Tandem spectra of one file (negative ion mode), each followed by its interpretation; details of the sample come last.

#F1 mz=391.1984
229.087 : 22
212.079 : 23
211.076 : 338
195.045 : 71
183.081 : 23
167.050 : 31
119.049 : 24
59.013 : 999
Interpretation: Ranked ion formulas (unconfirmed): C19H27N4O5- (95% of fragment height). The first would be C19H28N4O5 as [M-H]-. Under C19H27N4O5-: peaks explained: 211.076 C14H11O2-, 195.045 C13H7O2-. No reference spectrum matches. CE 27.5.

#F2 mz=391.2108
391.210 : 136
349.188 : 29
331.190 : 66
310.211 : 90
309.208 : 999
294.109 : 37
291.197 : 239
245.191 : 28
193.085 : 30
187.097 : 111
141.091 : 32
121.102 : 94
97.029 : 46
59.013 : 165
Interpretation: Reads as metal adduct ion. Confidence 0.54. CE 27.5.

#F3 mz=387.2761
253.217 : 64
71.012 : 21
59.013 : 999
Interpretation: Ranked ion formulas (unconfirmed): C22H35N4O2- (84% of fragment height). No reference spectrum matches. CE 27.5.

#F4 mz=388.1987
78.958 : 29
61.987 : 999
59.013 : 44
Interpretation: Tentative composition C18H30NO8-. CE 27.5.

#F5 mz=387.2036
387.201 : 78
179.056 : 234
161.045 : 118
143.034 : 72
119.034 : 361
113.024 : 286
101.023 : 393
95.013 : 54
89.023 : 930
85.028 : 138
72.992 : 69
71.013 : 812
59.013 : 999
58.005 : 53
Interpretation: Ranked ion formulas (unconfirmed): C20H27N4O4- (87% of fragment height). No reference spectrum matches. CE 27.5.

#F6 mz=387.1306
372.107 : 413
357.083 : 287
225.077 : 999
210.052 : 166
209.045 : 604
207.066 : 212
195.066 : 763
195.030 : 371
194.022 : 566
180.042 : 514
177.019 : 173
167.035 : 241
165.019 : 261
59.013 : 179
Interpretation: Ranked ion formulas (unconfirmed): C18H19N4O6- (98% of fragment height). The first would be C18H20N4O6 as [M-H]-. Under C18H19N4O6-: assigned ions: 357.083 C16H13N4O6-, 225.077 C11H13O5-, 210.052 C8H8N3O4-, 209.045 C10H9O5-, 207.066 C11H11O4-, 195.066 C10H11O4-, 195.030 C9H7O5-, 180.042 C7H6N3O3-, 177.019 C9H5O4-, 167.035 C8H7O4-, 165.019 C8H5O4-. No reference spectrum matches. CE 27.5.

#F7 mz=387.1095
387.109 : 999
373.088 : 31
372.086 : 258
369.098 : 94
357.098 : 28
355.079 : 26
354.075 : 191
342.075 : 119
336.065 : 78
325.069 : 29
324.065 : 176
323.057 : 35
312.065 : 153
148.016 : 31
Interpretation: Mass differences fit H2O to 369.098. Ranked ion formulas (unconfirmed): C20H19O8- (83% of fragment height). The first would be C20H20O8 as [M-H]-. Under C20H19O8-: assigned ions: 369.098 C20H17O7-, 357.098 C19H17O7-, 323.057 C18H11O6-. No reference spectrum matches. CE 27.5.

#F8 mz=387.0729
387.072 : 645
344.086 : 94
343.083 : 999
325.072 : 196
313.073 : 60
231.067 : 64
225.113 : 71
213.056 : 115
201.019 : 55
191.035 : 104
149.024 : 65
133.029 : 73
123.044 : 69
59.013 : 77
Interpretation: Mass differences fit CO2 to 343.083. Small ions: 59.013 C2H3O2-. Ranked ion formulas (unconfirmed): C20H11N4O5- (86% of fragment height). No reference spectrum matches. CE 27.5.

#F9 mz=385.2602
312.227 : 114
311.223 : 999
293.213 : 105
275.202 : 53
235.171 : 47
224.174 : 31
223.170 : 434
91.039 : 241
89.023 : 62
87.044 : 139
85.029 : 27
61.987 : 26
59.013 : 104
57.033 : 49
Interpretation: Ranked ion formulas (unconfirmed): C21H37O6- (44% of fragment height); C22H33N4O2- (82% of fragment height). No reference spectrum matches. CE 27.5.

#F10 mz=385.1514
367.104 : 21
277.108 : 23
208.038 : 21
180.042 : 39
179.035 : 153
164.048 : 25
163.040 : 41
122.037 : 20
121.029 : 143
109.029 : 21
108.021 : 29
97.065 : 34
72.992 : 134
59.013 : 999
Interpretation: Tentative composition C18H25O9-. CE 27.5.

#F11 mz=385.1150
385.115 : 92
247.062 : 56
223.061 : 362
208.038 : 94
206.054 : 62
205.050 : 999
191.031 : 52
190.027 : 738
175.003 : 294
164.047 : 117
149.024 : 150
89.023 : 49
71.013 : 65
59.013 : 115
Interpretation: C17H21O10-; most likely C17H22O10 as [M-H]-. No structure assigned. Class: Cinnamic acids and derivatives. Confidence 1.00. CE 27.5.
Peaks: m/z 149.024 C8H5O3-; m/z 164.047 C9H8O3-•; m/z 190.027 C10H6O4-•; m/z 205.050 C11H9O4-; m/z 223.061 C11H11O5-; m/z 247.062 C13H11O5-; m/z 385.115 precursor
Chance of each structure for C17H22O10 [M-H]-: 0.08 Sinapoylhexoside, COc1cc(C=CC(=O)OC2OC(CO)C(O)C(O)C2O)cc(OC)c1O; 0.03 COc1cc(C=CC(=O)OC2C(CO)OC(O)C(O)C2O)cc(OC)c1O; 0.03 COc1cc(C=CC(=O)OC2C(O)OC(CO)C(O)C2O)cc(OC)c1O (in silico); 0.86 not listed

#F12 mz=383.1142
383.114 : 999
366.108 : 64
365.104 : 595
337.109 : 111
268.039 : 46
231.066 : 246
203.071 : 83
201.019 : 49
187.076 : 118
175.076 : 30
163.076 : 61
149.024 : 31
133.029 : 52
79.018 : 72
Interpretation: Tentative composition C21H19O7-. Confidence 0.69. CE 27.5.
Peaks: m/z 133.029 C8H5O2-; m/z 149.024 C8H5O3-; m/z 163.076 C10H11O2-; m/z 175.076 C11H11O2-; m/z 187.076 C12H11O2-; m/z 203.071 C12H11O3-; m/z 231.066 C13H11O4-; m/z 337.109 C20H17O5-; m/z 365.104 C21H17O6-; m/z 383.114 precursor

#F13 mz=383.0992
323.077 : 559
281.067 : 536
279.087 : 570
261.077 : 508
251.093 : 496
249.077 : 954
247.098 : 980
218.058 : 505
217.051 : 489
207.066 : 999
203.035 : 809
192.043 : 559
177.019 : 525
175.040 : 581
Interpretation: Tentative composition C17H19O10-. Confidence 0.78. CE 27.5.
Peaks: m/z 175.040 C10H7O3-; m/z 177.019 C9H5O4-; m/z 192.043 C10H8O4-•; m/z 203.035 C11H7O4-; m/z 207.066 C11H11O4-; m/z 217.051 C12H9O4-; m/z 218.058 C12H10O4-•; m/z 247.098 C14H15O4-; m/z 249.077 C13H13O5-; m/z 251.093 C13H15O5-; m/z 261.077 C14H13O5-; m/z 279.087 C14H15O6-; m/z 281.067 C13H13O7-; m/z 323.077 C15H15O8-

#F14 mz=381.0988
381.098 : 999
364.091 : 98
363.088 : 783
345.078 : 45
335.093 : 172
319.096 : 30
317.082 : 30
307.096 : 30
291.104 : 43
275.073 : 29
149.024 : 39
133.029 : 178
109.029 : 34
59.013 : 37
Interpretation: Tentative composition C21H17O7-. Confidence 0.82. CE 27.5.
Peaks: m/z 109.029 C6H5O2-; m/z 133.029 C8H5O2-; m/z 149.024 C8H5O3-; m/z 291.104 C19H15O3-; m/z 335.093 C20H15O5-; m/z 345.078 C21H13O5-; m/z 363.088 C21H15O6-; m/z 381.098 precursor

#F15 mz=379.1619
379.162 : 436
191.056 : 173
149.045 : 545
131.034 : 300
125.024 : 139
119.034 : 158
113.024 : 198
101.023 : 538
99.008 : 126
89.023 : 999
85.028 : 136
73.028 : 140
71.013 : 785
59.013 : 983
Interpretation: Ranked ion formulas (unconfirmed): C17H23N4O6- (89% of fragment height). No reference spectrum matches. CE 27.5.

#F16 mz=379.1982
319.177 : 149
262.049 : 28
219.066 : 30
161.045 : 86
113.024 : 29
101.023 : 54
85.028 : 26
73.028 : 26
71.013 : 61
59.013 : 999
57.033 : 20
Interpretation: Mass differences fit C2H4O2 to 319.177. Ranked ion formulas (unconfirmed): C18H27N4O5- (78% of fragment height). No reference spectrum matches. CE 27.5.

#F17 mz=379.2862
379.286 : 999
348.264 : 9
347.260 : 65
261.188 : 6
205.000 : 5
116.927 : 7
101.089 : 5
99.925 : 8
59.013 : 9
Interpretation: Tentative composition C23H39O4-. Confidence 0.88. CE 27.5.
Peaks: m/z 347.260 C22H35O3-; m/z 379.286 precursor
Chance of each structure for C23H40O4 [M-H]-: 0.06 CCCCC1C(=O)C(C)=C(C)C1(O)CCCCCCCCCCC(=O)OC; 0.05 CCCCCCCCCCCCCCCCC1(O)C=CC(=O)C1C(=O)OC; 0.89 not listed

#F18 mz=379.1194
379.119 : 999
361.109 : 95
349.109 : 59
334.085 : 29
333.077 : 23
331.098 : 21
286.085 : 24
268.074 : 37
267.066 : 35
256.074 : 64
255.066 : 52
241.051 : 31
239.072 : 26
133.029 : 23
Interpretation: Tentative composition C22H19O6-. Confidence 0.86. CE 27.5.
Peaks: m/z 133.029 C8H5O2-; m/z 239.072 C15H11O3-; m/z 241.051 C14H9O4-; m/z 255.066 C15H11O4-; m/z 256.074 C15H12O4-•; m/z 267.066 C16H11O4-; m/z 268.074 C16H12O4-•; m/z 286.085 C16H14O5-•; m/z 331.098 C21H15O4-; m/z 333.077 C20H13O5-; m/z 334.085 C20H14O5-•; m/z 349.109 C21H17O5-; m/z 361.109 C22H17O5-; m/z 379.119 precursor

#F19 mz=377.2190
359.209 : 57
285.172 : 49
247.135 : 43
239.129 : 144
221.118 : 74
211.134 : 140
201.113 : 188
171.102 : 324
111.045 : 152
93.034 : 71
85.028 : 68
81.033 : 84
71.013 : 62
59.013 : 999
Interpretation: Ranked ion formulas (unconfirmed): C19H29N4O4- (97% of fragment height). The first would be C19H30N4O4 as [M-H]-. Under C19H29N4O4-: assigned ions: 359.209 C19H27N4O3-, 285.172 C16H21N4O-, 247.135 C15H19O3-, 239.129 C13H19O4-, 221.118 C13H17O3-, 211.134 C12H19O3-, 201.113 C10H17O4-, 171.102 C9H15O3-, 111.045 C6H7O2-. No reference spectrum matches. CE 27.5.

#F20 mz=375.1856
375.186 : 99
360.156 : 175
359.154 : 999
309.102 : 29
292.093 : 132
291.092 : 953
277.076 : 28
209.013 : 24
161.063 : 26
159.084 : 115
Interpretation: Ranked ion formulas (unconfirmed): C19H27N4O2S- (65% of fragment height). The first would be C19H28N4O2S as [M-H]-. Under C19H27N4O2S-: peaks explained: 359.154 C18H23N4O2S-, 291.092 C13H15N4O2S-, 159.084 C8H15OS-. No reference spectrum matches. CE 27.5.

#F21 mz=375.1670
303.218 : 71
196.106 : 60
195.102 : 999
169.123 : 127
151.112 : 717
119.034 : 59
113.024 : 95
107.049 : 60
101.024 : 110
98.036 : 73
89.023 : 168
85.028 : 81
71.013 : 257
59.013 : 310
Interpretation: Small ions: 98.036 C3H4N3O-. Ranked ion formulas (unconfirmed): C18H23N4O5- (90% of fragment height). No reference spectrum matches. CE 27.5.

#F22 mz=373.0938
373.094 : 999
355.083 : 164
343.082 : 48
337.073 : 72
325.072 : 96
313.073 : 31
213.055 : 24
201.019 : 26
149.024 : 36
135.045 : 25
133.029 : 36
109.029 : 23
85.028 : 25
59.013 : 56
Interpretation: Tentative composition C19H17O8-. Confidence 0.70. CE 27.5.
Peaks: m/z 109.029 C6H5O2-; m/z 133.029 C8H5O2-; m/z 135.045 C8H7O2-; m/z 149.024 C8H5O3-; m/z 213.055 C13H9O3-; m/z 313.073 C17H13O6-; m/z 325.072 C18H13O6-; m/z 337.073 C19H13O6-; m/z 343.082 C18H15O7-; m/z 355.083 C19H15O7-; m/z 373.094 precursor

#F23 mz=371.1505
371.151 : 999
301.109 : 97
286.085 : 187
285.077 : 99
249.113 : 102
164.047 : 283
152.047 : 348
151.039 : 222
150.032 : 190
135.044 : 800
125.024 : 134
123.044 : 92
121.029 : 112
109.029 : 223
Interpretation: C21H23O6-; most likely C21H24O6 as [M-H]-. No structure assigned. Confidence 0.88. CE 27.5.
Peaks: m/z 109.029 C6H5O2-; m/z 121.029 C7H5O2-; m/z 123.044 C7H7O2-; m/z 125.024 C6H5O3-; m/z 135.044 C8H7O2-; m/z 150.032 C8H6O3-•; m/z 151.039 C8H7O3-; m/z 152.047 C8H8O3-•; m/z 164.047 C9H8O3-•; m/z 249.113 C14H17O4-; m/z 285.077 C16H13O5-; m/z 286.085 C16H14O5-•; m/z 301.109 C17H17O5-; m/z 371.151 precursor

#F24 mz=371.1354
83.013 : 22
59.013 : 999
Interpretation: Ranked ion formulas (unconfirmed): C18H19N4O5- (100% of fragment height). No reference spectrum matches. CE 27.5.

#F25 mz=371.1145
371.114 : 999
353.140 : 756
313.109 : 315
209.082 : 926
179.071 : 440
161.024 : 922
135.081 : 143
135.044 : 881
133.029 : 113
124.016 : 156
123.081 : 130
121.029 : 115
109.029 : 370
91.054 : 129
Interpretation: Tentative composition C20H19O7-. Confidence 0.57. CE 27.5.
Peaks: m/z 123.081 C8H11O-; m/z 124.016 C6H4O3-•; m/z 133.029 C8H5O2-; m/z 135.044 C8H7O2-; m/z 135.081 C9H11O-; m/z 161.024 C9H5O3-; m/z 179.071 C10H11O3-; m/z 209.082 C11H13O4-; m/z 313.109 C18H17O5-; m/z 371.114 precursor

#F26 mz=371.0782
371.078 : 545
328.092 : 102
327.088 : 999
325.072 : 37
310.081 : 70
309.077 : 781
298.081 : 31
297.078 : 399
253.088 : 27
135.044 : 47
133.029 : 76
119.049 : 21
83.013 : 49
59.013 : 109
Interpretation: Tentative composition C19H15O8-. Confidence 0.64. CE 27.5.
Peaks: m/z 133.029 C8H5O2-; m/z 135.044 C8H7O2-; m/z 297.078 C17H13O5-; m/z 309.077 C18H13O5-; m/z 327.088 C18H15O6-; m/z 371.078 precursor

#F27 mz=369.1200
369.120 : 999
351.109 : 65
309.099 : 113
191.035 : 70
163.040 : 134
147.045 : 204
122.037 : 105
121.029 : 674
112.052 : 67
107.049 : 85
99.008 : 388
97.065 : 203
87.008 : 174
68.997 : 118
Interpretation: Mass differences fit C2H4O2 to 309.099. Ranked ion formulas (unconfirmed): C18H17N4O5- (95% of fragment height). The first would be C18H18N4O5 as [M-H]-. Under C18H17N4O5-: main product ions: 351.109 C18H15N4O4-, 309.099 C16H13N4O3-, 191.035 C10H7O4-, 163.040 C9H7O3-, 147.045 C9H7O2-, 121.029 C7H5O2-, 112.052 C4H6N3O-. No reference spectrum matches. CE 27.5.

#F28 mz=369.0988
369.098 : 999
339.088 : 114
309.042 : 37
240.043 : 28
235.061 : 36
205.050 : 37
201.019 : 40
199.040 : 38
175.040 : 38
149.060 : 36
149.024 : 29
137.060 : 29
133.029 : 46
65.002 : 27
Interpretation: Tentative composition C20H17O7-. Confidence 0.87. CE 27.5.
Peaks: m/z 133.029 C8H5O2-; m/z 137.060 C8H9O2-; m/z 149.024 C8H5O3-; m/z 149.060 C9H9O2-; m/z 175.040 C10H7O3-; m/z 199.040 C12H7O3-; m/z 205.050 C11H9O4-; m/z 235.061 C12H11O5-; m/z 240.043 C14H8O4-•; m/z 309.042 C17H9O6-; m/z 339.088 C19H15O6-; m/z 369.098 precursor

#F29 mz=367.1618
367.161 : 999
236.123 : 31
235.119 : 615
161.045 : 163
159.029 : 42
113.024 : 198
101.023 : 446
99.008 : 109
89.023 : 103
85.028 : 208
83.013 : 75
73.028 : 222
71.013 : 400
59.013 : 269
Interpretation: Mass differences fit C5H8O4 to 235.119. Ranked ion formulas (unconfirmed): C16H23N4O6- (95% of fragment height). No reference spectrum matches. CE 27.5.

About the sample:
Species named by the depositors: Ormosia hosiei
Instrument: Q Exactive
Title: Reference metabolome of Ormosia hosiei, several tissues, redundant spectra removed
